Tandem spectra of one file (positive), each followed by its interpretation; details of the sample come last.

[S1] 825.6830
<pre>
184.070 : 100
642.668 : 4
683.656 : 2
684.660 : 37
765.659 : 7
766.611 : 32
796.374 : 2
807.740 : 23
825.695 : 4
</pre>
Best ion formula, uncertain: C48H94N2O6P+. It comes off at 22.7 min.

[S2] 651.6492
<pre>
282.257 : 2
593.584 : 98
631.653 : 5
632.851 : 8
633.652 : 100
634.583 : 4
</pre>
Likely inorganic or metal-containing ion. It comes off at 23.9 min.

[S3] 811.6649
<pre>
146.982 : 10 <C2H5NaO4P+>
184.073 : 3
606.618 : 3
628.600 : 56
752.593 : 100 <C42H84NNaO6P+ (loss of C3H9N)>
811.666 : 27 <precursor>
</pre>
Likely the lipid SM 40:0;O2 (C45H93N2O6P, [M+Na]+). It comes off at 23.6 min.

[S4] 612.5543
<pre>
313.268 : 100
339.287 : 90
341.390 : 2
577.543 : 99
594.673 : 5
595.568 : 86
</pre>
Best ion formula, uncertain: C37H74NO5+. It comes off at 23.2 min.

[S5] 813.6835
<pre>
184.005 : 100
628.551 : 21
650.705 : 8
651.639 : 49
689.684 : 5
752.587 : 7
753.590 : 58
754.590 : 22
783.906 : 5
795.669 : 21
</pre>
Best ion formula, uncertain: C47H94N2O6P+. This scan alone may not settle the call. It comes off at 23.8 min.

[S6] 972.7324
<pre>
612.683 : 4
630.504 : 72
648.519 : 15 <C39H70NO6+>
792.798 : 3
810.653 : 4
914.787 : 3
954.696 : 100 <C54H98O13+•>
955.415 : 3
972.719 : 20
</pre>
A weak lead: Hex2Cer 42:2;O2, C54H101NO13, [M+H]+. This scan alone may not settle the call. It comes off at 22.9 min.

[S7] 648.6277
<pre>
95.085 : 3
121.101 : 5 <C9H13+>
135.117 : 3
247.242 : 3
264.268 : 20 <C18H34N+>
282.279 : 37 <C18H36NO+>
300.290 : 8 <C18H38NO2+>
612.608 : 7 <C42H78NO+ (loss of 2 H2O)>
630.619 : 100 <C42H80NO2+ (loss of H2O)>
648.629 : 4 <precursor>
</pre>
A weak lead: Cer 42:2;O2, C42H81NO3, [M+H]+. It comes off at 24.0 min.

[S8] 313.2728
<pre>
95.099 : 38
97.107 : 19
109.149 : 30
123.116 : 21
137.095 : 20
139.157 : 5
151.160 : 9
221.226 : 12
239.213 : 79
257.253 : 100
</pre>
Best ion formula, uncertain: C19H37O3+. This scan alone may not settle the call. Some main peaks are unassigned, so the spectrum may be mixed. It comes off at 23.3 min.

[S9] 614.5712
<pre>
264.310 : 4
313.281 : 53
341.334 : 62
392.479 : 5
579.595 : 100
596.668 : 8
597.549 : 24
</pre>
Ion formula C37H76NO5+; adduct and structure open. This scan alone may not settle the call. Some main peaks are unassigned, so the spectrum may be mixed. It comes off at 24.1 min.

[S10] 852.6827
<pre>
184.075 : 100 <C12H10NO+>
566.558 : 3
668.731 : 2
669.747 : 4
711.656 : 35
792.674 : 47
793.660 : 51
852.677 : 42 <precursor>
</pre>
Best ion formula, uncertain: C50H95NO7P+. This scan alone may not settle the call. It comes off at 23.9 min.

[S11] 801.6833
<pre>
184.089 : 100
659.756 : 10
660.664 : 48 <C44H86NO2+ (loss of C2H8NO4P)>
783.727 : 21
</pre>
Likely the lipid PE-Cer 44:1;O2 (C46H93N2O6P, [M+H]+). It comes off at 23.5 min.

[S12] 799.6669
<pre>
184.064 : 47
657.664 : 17 <C44H85N2O+ (loss of C2H7O5P)>
658.619 : 100
739.611 : 5 <C43H84N2O5P+ (loss of C3H8O)>
781.674 : 9
</pre>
A weak lead: SM 41:2;O2, C46H91N2O6P, [M+H]+. This scan alone may not settle the call. It comes off at 22.8 min.

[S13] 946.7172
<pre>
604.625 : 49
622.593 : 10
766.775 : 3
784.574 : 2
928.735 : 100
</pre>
Ion formula C52H100NO13+; adduct and structure open. This scan alone may not settle the call. Some main peaks are unassigned, so the spectrum may be mixed. It comes off at 23.0 min.

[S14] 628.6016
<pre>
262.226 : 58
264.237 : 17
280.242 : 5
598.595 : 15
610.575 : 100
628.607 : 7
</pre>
Ion formula C42H78NO2+; adduct and structure open. This scan alone may not settle the call. Some main peaks are unassigned, so the spectrum may be mixed. It comes off at 23.5 min.

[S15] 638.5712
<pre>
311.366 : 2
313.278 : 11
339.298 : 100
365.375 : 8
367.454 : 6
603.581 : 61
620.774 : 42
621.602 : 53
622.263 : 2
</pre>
Likely inorganic or metal-containing ion. It comes off at 23.4 min.

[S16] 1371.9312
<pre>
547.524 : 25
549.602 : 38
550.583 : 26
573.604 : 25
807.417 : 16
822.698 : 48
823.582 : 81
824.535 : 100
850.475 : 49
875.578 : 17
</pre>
Best ion formula, uncertain: C75H137O17P2+. Another ion of the same compound would help confirm this. Some main peaks are unassigned, so the spectrum may be mixed. It comes off at 24.1 min.

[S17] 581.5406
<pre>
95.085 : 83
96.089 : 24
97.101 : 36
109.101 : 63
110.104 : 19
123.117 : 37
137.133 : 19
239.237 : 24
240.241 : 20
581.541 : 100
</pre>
Best ion formula, uncertain: C37H71O4+. It comes off at 24.1 min.

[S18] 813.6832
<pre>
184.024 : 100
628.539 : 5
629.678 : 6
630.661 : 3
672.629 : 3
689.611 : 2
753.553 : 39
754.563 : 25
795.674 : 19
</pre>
Ion formula C47H94N2O6P+; adduct and structure open. It comes off at 23.0 min.

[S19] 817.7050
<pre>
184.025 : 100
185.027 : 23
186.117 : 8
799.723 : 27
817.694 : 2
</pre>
Best ion formula, uncertain: C47H96N2O6P+. The selected precursor is its M+2 isotope peak. It comes off at 24.3 min.

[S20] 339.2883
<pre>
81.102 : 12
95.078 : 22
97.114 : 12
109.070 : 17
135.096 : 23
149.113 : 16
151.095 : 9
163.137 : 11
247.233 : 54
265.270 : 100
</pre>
Ion formula C21H39O3+; adduct and structure open. This scan alone may not settle the call. Some main peaks are unassigned, so the spectrum may be mixed. It comes off at 23.2 min.

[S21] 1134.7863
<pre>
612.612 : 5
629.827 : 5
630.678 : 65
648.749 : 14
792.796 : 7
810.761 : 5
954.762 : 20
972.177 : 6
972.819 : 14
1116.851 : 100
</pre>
Best ion formula, uncertain: C60H112NO18+. This scan alone may not settle the call. It comes off at 22.6 min.

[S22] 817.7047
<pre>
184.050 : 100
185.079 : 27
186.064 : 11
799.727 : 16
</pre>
A weak lead: SM 42:1;O2, C47H95N2O6P, [M+H]+. The selected precursor is its M+2 isotope peak. It comes off at 23.6 min.

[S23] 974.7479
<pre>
614.637 : 3
632.644 : 60
650.629 : 14
956.735 : 100 <C54H102NO12+ (loss of H2O)>
</pre>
Likely the lipid Hex2Cer 42:1;O2 (C54H103NO13, [M+H]+). This scan alone may not settle the call. It comes off at 23.9 min.

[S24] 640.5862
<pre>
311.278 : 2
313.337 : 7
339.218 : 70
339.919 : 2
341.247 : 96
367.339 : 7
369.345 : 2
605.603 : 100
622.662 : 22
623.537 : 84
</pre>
Best ion formula, uncertain: C39H78NO5+. Some main peaks are unassigned, so the spectrum may be mixed. It comes off at 24.2 min.

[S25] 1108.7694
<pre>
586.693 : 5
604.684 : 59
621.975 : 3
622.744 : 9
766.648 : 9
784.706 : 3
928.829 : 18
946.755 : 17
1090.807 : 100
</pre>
Best ion formula, uncertain: C58H110NO18+. This scan alone may not settle the call. Some main peaks are unassigned, so the spectrum may be mixed. It comes off at 22.7 min.

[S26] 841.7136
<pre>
184.051 : 100 <C12H8O2+•>
780.731 : 2
781.691 : 13 <C47H94N2O4P+ (loss of C2H4O2)>
782.655 : 13
823.770 : 24
</pre>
Likely the lipid SM 44:2;O2 (C49H97N2O6P, [M+H]+). This scan alone may not settle the call. It comes off at 24.2 min.

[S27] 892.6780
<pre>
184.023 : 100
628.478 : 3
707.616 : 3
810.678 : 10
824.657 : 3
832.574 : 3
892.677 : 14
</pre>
Ion formula C52H95NO8P+; adduct and structure open. This scan alone may not settle the call. It comes off at 22.8 min.

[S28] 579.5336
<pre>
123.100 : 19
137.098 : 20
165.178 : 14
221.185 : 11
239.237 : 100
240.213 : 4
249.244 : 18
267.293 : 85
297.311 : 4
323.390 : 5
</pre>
Best ion formula, uncertain: C37H71O4+. It comes off at 24.1 min.

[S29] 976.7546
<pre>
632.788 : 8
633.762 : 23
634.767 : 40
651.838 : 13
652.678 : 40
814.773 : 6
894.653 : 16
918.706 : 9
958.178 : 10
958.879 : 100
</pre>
Best ion formula, uncertain: C54H104NO13+. The selected precursor is its M+2 isotope peak. It comes off at 24.0 min.

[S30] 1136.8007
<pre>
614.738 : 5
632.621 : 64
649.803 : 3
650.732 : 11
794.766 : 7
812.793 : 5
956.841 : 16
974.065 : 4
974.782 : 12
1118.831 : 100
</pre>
Best ion formula, uncertain: C60H114NO18+. This scan alone may not settle the call. It comes off at 23.7 min.

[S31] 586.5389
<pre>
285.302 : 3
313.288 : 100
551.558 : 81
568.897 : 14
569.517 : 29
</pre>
Best ion formula, uncertain: C35H72NO5+. It comes off at 23.1 min.

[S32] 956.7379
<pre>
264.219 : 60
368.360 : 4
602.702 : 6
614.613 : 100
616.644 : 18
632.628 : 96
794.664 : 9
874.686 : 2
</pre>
Best ion formula, uncertain: C54H102NO12+. It comes off at 24.0 min.

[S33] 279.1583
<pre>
149.023 : 100 <C8H5O3+ (loss of C8H18O)>
262.181 : 4
</pre>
Ion C16H23O4+, likely [M+H]+ of C16H22O4; structure open. Likely class: Benzene and substituted derivatives. It comes off at 23.7 min.
Possible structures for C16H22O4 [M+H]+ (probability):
Diisobutyl phthalate, CC(C)COC(=O)c1ccccc1C(=O)OCC(C)C 0.29
Dibutyl phthalate, CCCCOC(=O)c1ccccc1C(=O)OCCCC 0.08
Octyl hydrogen phthalate, CCCCCCCCOC(=O)c1ccccc1C(=O)O 0.07
other 0.56

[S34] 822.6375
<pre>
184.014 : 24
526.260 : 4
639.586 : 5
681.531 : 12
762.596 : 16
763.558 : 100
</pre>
Best ion formula, uncertain: C48H89NO7P+. This scan alone may not settle the call. It comes off at 22.8 min.

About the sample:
Source: Homo sapiens
Acquired on: LTQ Orbitrap Velos
This injection: strain: Huh7 cell line; treatment: Zika virus infection; time: 48 h post infection; material: cultured cells (lipid extract); method: positive ion mode lipidomics, LC-MS/MS
Data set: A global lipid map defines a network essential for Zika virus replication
Tags: lipidomics, Zika virus
